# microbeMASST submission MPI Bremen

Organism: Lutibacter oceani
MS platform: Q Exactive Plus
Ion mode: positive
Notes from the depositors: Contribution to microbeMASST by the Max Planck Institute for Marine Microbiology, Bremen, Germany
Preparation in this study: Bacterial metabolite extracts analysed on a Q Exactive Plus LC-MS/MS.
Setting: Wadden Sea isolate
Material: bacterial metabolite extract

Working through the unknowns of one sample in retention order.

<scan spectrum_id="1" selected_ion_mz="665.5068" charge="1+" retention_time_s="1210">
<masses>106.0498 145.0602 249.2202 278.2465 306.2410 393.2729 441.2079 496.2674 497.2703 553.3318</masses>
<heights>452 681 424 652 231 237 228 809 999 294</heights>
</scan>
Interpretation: Likely formula C38H68N2O7 ([M+H]+, ion C38H69N2O7+). Likely class: Carboxylic acids and derivatives.
Candidates for C38H68N2O7 [M+H]+, with the chance of each: CCCCCCC=CCCCCCCCC(=O)OC(C=CCCCCCCC)CCCCCCC(=O)NCC(=O)NC(CO)C(=O)O: 43%; not listed: 57%

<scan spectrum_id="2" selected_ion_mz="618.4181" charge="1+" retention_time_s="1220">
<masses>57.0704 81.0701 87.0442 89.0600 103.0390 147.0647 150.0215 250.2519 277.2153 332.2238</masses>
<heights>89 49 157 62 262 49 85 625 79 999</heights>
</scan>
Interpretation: Composition C32H60NO10+; not identified further. This scan alone may not settle the call.

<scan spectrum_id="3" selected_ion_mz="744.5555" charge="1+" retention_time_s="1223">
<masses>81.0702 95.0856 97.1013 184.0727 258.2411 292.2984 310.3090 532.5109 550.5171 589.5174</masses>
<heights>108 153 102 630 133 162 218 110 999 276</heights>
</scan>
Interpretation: Small ions: 97.1013 C7H13+, 95.0856 C7H11+, 81.0702 C6H9+.

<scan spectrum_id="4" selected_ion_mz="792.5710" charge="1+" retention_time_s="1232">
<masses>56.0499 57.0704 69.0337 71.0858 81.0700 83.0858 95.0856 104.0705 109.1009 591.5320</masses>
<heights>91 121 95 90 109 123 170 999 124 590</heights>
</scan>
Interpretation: Peaks explained: 591.5320 C38H71O4+, 104.0705 C4H10NO2+, 95.0856 C7H11+. Ion formula probably C42H83NO10P+.

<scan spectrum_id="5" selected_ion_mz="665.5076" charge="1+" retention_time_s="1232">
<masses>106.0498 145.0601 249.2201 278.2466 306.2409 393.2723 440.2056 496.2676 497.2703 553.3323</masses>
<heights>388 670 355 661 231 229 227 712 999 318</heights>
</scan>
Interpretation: Assigned ions: 278.2466 C18H32NO+, 249.2201 C17H29O+, 145.0601 C5H9N2O3+, 106.0498 C3H8NO3+. Likely formula C38H68N2O7 ([M+H]+, ion C38H69N2O7+).
Candidates for C38H68N2O7 [M+H]+, with the chance of each: CCCCCCC=CCCCCCCCC(=O)OC(C=CCCCCCCC)CCCCCCC(=O)NCC(=O)NC(CO)C(=O)O: 43%; not listed: 57%

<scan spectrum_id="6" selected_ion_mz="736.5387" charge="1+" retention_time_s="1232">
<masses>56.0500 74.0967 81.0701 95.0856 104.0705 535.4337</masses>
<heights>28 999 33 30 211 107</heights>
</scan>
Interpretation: Small ions: 104.0705 C4H10NO2+, 74.0967 C4H12N+.

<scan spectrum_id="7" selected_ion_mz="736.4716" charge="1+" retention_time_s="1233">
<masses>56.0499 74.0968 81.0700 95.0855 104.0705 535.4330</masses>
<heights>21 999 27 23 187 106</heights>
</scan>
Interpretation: Small ions: 104.0705 C4H10NO2+, 74.0968 C4H12N+. Ranked ion formulas (unconfirmed): C37H71NO11P+ (100% of fragment height).

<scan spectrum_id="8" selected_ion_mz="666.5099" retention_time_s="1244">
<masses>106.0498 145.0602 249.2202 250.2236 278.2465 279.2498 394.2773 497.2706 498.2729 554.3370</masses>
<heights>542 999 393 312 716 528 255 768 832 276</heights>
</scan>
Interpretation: Composition C38H69N2O7+; not identified further. The selected precursor is its M+1 isotope peak.

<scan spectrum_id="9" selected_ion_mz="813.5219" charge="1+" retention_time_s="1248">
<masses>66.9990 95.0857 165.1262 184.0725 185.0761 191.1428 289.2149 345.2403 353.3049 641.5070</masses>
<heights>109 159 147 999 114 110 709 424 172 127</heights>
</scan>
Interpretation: Small ions: 95.0857 C7H11+.

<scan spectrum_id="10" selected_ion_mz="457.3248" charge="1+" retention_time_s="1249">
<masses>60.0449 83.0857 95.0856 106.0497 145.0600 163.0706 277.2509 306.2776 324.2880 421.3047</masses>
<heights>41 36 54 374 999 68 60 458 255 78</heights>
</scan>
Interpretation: Ion formula probably C24H45N2O6+.

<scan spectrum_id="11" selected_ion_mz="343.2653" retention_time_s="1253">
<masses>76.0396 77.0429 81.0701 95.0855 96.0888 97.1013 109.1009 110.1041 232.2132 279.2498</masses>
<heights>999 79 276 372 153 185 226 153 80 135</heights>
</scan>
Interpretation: Neutral losses: CH2O2 + H2O to 279.2498. Composition C19H36NO4+; not identified further. Likely class: Carboxylic acids and derivatives. The selected precursor is its M+1 isotope peak.

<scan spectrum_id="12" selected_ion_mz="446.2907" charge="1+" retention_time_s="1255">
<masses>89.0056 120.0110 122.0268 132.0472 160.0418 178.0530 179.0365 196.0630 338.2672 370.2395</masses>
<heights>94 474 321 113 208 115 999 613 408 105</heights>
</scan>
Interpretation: Ion formula probably C23H44NO5S+.

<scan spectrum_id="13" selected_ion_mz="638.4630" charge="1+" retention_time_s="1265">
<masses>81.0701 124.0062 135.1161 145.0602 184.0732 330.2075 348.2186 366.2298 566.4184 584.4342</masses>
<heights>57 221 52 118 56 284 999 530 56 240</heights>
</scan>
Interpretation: Neutral losses: 3 H2O to 584.4342. Ion formula probably C33H67NO8P+. The selected precursor is its M+2 isotope peak.

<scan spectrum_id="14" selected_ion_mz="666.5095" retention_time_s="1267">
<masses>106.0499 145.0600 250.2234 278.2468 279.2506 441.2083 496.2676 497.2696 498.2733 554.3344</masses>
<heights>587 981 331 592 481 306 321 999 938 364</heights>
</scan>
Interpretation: Composition C38H69N2O7+; not identified further. The selected precursor is its M+1 isotope peak.

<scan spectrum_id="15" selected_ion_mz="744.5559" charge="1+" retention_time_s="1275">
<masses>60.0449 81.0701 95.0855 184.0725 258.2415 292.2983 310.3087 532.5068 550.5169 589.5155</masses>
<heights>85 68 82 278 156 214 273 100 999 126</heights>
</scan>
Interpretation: Likely formula C41H77NO10 ([M+H]+, ion C41H78NO10+). This scan alone may not settle the call.
Candidates for C41H77NO10 [M+H]+, with the chance of each: CCCCCCCCCCCCC(O)C(=O)NC(COC1OC(C(=O)O)C(O)C(O)C1O)C(O)CCCCCCCCCC1CC1CCCCCC: 30%; not listed: 70%

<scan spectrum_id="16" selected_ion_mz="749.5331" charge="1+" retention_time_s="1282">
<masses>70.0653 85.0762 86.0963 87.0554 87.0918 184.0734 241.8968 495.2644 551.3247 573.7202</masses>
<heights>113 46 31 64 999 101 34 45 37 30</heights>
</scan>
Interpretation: Small ions: 87.0918 C4H11N2+, 87.0554 C3H7N2O+, 70.0653 C4H8N+.

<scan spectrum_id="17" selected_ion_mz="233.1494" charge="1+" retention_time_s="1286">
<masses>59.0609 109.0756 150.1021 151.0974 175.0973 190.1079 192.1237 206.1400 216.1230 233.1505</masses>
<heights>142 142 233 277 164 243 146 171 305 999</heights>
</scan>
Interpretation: Neutral losses: NH3 to 216.1230, HCN to 206.1400. Peaks explained: 206.1400 C10H16N5+, 190.1079 C9H12N5+, 151.0974 C7H11N4+, 150.1021 C8H12N3+. Composition C11H17N6+; not identified further.

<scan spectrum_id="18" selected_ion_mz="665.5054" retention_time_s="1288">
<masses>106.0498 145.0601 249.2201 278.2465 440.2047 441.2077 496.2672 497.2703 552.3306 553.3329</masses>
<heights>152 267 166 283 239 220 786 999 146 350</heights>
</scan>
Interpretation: Likely formula C38H68N2O7 ([M+H]+, ion C38H69N2O7+). Much of the strong signal is not assigned to this ion.

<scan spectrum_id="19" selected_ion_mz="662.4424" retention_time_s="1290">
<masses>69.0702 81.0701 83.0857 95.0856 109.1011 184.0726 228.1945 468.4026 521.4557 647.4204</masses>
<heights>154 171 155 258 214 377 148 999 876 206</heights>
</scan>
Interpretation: Small ions: 109.1011 C8H13+, 95.0856 C7H11+, 83.0857 C6H11+, 81.0701 C6H9+, 69.0702 C5H9+.

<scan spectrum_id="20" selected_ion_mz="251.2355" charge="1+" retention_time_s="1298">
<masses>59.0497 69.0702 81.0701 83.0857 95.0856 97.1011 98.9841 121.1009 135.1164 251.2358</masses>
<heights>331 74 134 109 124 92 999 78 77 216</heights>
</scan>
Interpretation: Composition C17H31O+; not identified further. Much of the strong signal is not assigned to this ion.

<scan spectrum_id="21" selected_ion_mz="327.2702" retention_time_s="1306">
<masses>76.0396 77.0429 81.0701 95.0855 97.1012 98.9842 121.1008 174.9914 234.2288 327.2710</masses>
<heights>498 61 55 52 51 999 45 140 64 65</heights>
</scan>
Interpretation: Composition C19H36NO3+; not identified further. The selected precursor is its M+1 isotope peak.

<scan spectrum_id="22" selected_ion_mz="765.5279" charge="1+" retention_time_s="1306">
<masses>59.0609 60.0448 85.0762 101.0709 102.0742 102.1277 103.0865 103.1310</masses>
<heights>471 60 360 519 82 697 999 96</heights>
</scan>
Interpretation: Small ions: 103.0865 C4H11N2O+, 102.1277 C6H16N+, 101.0709 C4H9N2O+, 85.0762 C4H9N2+, 60.0448 C2H6NO+, 59.0609 C2H7N2+.

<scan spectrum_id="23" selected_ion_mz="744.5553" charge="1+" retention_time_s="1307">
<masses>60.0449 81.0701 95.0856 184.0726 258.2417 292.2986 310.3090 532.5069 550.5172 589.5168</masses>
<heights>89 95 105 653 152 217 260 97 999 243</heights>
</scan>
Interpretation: Small ions: 95.0856 C7H11+, 81.0701 C6H9+, 60.0449 C2H6NO+.

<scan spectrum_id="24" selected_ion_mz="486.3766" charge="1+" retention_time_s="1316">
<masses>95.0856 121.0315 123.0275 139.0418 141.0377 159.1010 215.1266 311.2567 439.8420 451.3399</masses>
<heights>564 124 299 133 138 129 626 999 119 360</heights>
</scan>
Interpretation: Neutral losses: H2O + NH3 to 451.3399. Main product ions: 451.3399 C27H47O5+, 311.2567 C19H35O3+, 215.1266 C11H19O4+, 159.1010 C8H15O3+, 95.0856 C7H11+. Likely formula C27H48O6 ([M+NH4]+, ion C27H52NO6+). Likely class: Glycerolipids.

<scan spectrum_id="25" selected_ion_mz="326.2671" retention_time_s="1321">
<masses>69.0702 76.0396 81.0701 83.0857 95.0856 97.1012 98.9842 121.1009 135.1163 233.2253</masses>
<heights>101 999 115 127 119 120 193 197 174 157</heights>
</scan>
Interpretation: Probably FA 17:1 amide of glycine, C19H35NO3, as [M+H]+.

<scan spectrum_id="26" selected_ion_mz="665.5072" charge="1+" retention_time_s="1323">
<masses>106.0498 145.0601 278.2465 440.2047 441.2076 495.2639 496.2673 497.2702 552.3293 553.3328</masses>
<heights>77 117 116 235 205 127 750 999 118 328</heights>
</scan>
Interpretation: Small ions: 145.0601 C5H9N2O3+, 106.0498 C3H8NO3+.

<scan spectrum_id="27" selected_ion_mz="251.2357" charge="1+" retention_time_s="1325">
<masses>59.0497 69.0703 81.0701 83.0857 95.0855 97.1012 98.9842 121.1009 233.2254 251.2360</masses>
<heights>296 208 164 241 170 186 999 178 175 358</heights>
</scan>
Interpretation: Neutral losses: H2O to 233.2254. Composition C17H31O+; not identified further. Possibly formed in the source.

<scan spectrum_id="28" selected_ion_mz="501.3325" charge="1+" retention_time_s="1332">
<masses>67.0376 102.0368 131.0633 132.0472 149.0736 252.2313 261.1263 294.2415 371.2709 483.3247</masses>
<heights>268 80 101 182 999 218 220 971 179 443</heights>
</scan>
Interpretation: Neutral losses: H2O to 483.3247. Ion formula probably C26H49N2O5S+.

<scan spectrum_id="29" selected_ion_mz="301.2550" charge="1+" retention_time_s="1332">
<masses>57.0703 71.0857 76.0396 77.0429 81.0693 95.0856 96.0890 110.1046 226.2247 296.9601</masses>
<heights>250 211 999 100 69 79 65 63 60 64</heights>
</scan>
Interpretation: Small ions: 95.0856 C7H11+, 81.0693 C6H9+, 76.0396 C2H6NO2+, 71.0857 C5H11+, 57.0703 C4H9+.

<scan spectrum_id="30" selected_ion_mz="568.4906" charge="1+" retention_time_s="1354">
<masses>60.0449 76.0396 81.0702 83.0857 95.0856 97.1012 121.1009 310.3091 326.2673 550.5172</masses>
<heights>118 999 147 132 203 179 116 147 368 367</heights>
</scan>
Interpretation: Tentatively CC(C)CCCCCCCCCCCC(=O)OC(CCCCCCCCCCCC(C)C)CC(=O)NCC(=O)O or a related isomer (C34H65NO5, [M+H]+). Likely class: Carboxylic acids and derivatives.
Candidates for C34H65NO5 [M+H]+, with the chance of each: CC(C)CCCCCCCCCCCC(=O)OC(CCCCCCCCCCCC(C)C)CC(=O)NCC(=O)O: 51%; not listed: 49%

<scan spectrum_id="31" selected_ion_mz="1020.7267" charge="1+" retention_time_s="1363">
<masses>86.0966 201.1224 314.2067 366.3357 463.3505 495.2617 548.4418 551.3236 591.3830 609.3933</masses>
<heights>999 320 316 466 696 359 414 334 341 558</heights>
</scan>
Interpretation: Small ions: 86.0966 C5H12N+. Possible markers: 86.0966 (leucine or isoleucine immonium).

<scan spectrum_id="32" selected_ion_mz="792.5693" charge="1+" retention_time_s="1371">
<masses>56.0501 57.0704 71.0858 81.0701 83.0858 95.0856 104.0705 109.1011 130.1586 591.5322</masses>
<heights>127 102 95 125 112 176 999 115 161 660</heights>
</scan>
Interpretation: Fragments: 591.5322 C38H71O4+, 130.1586 C8H20N+, 104.0705 C4H10NO2+, 95.0856 C7H11+, 81.0701 C6H9+, 56.0501 C3H6N+. Ion formula probably C42H83NO10P+.

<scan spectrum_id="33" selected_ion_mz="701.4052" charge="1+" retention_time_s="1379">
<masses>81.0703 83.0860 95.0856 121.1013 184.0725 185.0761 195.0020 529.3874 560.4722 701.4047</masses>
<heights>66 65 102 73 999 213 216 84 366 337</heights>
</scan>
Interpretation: Small ions: 121.1013 C9H13+, 95.0856 C7H11+, 83.0860 C6H11+, 81.0703 C6H9+.

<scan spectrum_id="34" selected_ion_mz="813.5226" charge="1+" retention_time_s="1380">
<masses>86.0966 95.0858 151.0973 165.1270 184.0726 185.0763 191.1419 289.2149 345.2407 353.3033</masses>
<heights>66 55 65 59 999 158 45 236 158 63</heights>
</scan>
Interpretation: Small ions: 165.1270 C11H17O+, 95.0858 C7H11+, 86.0966 C5H12N+.
